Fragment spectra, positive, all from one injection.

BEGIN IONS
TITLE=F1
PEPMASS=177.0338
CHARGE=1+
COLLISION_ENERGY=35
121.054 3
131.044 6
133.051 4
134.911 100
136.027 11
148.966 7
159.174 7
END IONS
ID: Reads as inorganic or metal-containing ion. This scan alone may not settle the call. tR 3.4 min.

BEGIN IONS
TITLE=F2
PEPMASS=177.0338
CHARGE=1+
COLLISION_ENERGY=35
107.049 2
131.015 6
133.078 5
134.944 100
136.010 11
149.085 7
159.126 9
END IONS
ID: Reads as inorganic or metal-containing ion. This scan alone may not settle the call. tR 3.5 min.

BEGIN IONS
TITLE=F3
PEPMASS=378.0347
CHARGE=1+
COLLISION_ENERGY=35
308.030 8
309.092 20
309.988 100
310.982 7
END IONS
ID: Reads as inorganic or metal-containing ion. This scan alone may not settle the call. tR 3.4 min.

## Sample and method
Listed for the study as a whole: Jatropha curcas, blank sample
Instrument: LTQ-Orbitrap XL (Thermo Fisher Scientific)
Sample: dev stage: stage 4; isolate: KDRI2022_SE15_JC0004; organism: Jatropha curcas; tissue: fruit
Project: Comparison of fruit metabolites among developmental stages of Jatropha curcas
